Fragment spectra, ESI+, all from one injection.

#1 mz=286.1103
{240.910, 226}, {240.232, 526}, {222.900, 200}, {198.184, 52}, {197.063, 999} C10H13O2S+ loss of C3H7NO2, {164.082, 85}, {163.075, 117} C10H11O2+, {84.960, 53}, {73.011, 52} C3H5S+
Assignment: Best ion formula, uncertain: C13H20NO4S+. This scan alone may not settle the call. It comes off at 4.6 min.

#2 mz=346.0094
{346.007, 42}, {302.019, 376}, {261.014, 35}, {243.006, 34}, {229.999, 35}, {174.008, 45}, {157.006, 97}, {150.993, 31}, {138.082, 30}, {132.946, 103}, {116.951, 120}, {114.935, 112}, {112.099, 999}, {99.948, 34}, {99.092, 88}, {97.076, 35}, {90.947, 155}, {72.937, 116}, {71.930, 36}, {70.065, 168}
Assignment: Likely iron adduct ion: FeC10H14N2O8+. It comes off at 4.6 min.

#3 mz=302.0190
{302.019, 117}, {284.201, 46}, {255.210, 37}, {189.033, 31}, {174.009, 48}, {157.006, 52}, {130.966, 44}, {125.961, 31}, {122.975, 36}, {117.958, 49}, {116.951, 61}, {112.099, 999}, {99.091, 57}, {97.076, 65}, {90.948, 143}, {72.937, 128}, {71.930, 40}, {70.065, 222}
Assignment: Small ions: 99.091 C5H11N2+, 97.076 C5H9N2+, 70.065 C4H8N+. Commonly read as 70.065 (proline immonium), though other structures fit. No confident formula. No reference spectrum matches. It comes off at 4.6 min.

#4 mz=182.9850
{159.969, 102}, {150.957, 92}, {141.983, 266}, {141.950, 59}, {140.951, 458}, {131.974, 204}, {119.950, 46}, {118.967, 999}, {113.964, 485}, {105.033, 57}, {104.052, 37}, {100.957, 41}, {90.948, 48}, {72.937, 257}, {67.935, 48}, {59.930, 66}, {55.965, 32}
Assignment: Likely inorganic or metal-containing ion. It comes off at 4.6 min.

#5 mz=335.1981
{335.198, 543} precursor, {243.135, 55} C12H15N6+ loss of C7H8, {105.070, 999} C8H9+
Assignment: Likely formula C19H22N6 ([M+H]+, ion C19H23N6+). This scan alone may not settle the call. It comes off at 4.6 min.
Structure candidates for C19H22N6 [M+H]+, most likely first: 2-N,4-N-bis(2-phenylethyl)-1,3,5-triazine-2,4,6-triamine, Nc1nc(NCCc2ccccc2)nc(NCCc2ccccc2)n1 0.05 | Cc1ccccc1CNc1nc(N)nc(NCc2ccccc2C)n1 (in silico) 0.04 | Cc1ccc(CNc2nc(N)nc(NCc3ccc(C)cc3)n2)cc1 (in silico) 0.03 | other 0.88

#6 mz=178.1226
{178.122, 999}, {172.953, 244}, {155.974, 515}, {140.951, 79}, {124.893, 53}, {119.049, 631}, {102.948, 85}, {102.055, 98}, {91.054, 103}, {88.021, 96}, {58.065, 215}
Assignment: Composition C11H16NO+; not identified further. It comes off at 4.6 min.

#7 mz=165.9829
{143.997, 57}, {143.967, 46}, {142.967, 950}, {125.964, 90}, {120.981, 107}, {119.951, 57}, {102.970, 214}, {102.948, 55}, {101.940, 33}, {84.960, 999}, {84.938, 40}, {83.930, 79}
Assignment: Likely inorganic or metal-containing ion. It comes off at 4.7 min.

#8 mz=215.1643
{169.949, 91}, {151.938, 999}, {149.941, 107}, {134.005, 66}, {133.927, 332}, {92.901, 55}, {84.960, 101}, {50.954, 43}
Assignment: Likely inorganic or metal-containing ion. It comes off at 4.7 min.

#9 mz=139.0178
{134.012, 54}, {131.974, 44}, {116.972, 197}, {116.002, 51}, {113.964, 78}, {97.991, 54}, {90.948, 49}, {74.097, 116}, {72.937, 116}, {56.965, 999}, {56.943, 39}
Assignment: Likely inorganic or metal-containing ion. It comes off at 4.7 min.

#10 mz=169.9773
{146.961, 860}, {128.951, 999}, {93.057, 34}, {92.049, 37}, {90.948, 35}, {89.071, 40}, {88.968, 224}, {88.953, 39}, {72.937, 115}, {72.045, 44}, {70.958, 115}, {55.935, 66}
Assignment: Likely inorganic or metal-containing ion. It comes off at 4.7 min.

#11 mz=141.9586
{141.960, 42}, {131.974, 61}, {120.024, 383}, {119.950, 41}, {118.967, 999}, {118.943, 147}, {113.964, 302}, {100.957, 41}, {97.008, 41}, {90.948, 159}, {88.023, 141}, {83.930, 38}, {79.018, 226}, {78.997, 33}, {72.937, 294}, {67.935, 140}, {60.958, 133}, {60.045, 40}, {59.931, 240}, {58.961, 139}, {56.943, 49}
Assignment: Likely inorganic or metal-containing ion. It comes off at 4.7 min.

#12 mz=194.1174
{194.117, 999} precursor, {175.147, 35}, {136.047, 23}, {135.044, 660} C8H7O2+ loss of C3H9N, {133.101, 25}, {130.989, 70}, {129.979, 59}, {112.978, 35}, {111.968, 150}, {107.049, 28} C7H7O+ loss of C4H9NO, {95.085, 21}, {71.952, 143}, {70.942, 22}, {58.066, 201} C3H8N+
Assignment: Likely formula C11H16NO2 ([M]+, ion C11H16NO2+). It comes off at 4.7 min.
Structure candidates for C11H16NO2 [M]+, most likely first: (4-carboxyphenyl)methyl-trimethylazanium, C[N+](C)(C)Cc1ccc(C(=O)O)cc1 0.48 | (3-carboxyphenyl)methyl-trimethylazanium, C[N+](C)(C)Cc1cccc(C(=O)O)c1 0.03 | other 0.49

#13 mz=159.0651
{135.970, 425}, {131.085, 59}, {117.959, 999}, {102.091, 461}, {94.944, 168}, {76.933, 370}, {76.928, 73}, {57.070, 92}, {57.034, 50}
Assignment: Likely inorganic or metal-containing ion. It comes off at 4.7 min.

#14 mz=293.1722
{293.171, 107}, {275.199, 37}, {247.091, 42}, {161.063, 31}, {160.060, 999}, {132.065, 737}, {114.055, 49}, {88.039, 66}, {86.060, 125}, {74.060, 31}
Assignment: Small ions: 160.060 C6H10NO4+, 132.065 C5H10NO3+, 88.039 C3H6NO2+, 86.060 C4H8NO+. No confident formula. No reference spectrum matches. It comes off at 4.8 min.

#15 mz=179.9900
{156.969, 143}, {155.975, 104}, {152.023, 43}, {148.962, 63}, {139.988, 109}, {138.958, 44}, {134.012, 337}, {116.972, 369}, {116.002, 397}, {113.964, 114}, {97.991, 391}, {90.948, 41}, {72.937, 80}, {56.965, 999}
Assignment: Likely inorganic or metal-containing ion. It comes off at 4.8 min.

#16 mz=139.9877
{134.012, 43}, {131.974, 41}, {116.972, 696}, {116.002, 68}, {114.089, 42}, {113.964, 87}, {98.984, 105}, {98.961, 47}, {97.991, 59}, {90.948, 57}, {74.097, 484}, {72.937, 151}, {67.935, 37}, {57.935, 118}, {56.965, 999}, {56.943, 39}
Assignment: Likely inorganic or metal-containing ion. It comes off at 4.8 min.

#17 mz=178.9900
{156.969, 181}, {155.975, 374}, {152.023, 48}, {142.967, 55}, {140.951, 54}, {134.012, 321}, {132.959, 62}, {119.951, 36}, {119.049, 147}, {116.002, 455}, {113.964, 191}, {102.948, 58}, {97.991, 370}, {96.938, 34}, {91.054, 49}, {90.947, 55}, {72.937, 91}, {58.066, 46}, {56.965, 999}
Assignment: Likely inorganic or metal-containing ion. It comes off at 4.9 min.

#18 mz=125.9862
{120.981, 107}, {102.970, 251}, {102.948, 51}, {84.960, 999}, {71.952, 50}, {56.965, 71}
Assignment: Likely calcium adduct ion: CaC3H4NO2+. It comes off at 4.9 min.

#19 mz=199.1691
{199.168, 697} precursor, {163.148, 334} C12H19+ loss of 2 H2O, {158.153, 33}, {143.086, 37}, {135.970, 113}, {135.117, 60} C10H15+ loss of C2H8O2, {134.972, 31}, {123.117, 258} C9H15+ loss of C3H8O2, {121.101, 248} C9H13+ loss of C3H10O2, {117.959, 213}, {115.964, 33}, {109.101, 32}, {107.086, 406} C8H11+ loss of C4H12O2, {100.076, 187}, {99.080, 138} C6H11O+, {95.086, 290} C7H11+, {93.070, 197} C7H9+, {91.054, 64} C7H7+, {85.065, 113} C5H9O+, {83.086, 179} C6H11+, {81.070, 999} C6H9+, {79.054, 55} C6H7+, {74.097, 576}, {71.050, 213} C4H7O+, {69.070, 164} C5H9+, {67.055, 296} C5H7+, {57.034, 59} C3H5O+, {55.055, 107} C4H7+
Assignment: Likely formula C12H22O2 ([M+H]+, ion C12H23O2+). It comes off at 4.9 min.

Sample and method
Organism or sample type: Rattus norvegicus
MS platform: Q Exactive
Preparation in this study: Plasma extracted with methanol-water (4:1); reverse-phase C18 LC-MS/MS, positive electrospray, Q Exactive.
Run details: treatment: control diet; material: blood plasma; latitude and longitude as deposited: 40.10 N, 102.50 W; strain: Sprague-Dawley; extract: methanol-water (4:1); time: day 60; light cycle: circadian disruption; method: C18 reverse phase, positive mode, Q Exactive
Data set: ONR Primary - Rat - plasma
MassIVE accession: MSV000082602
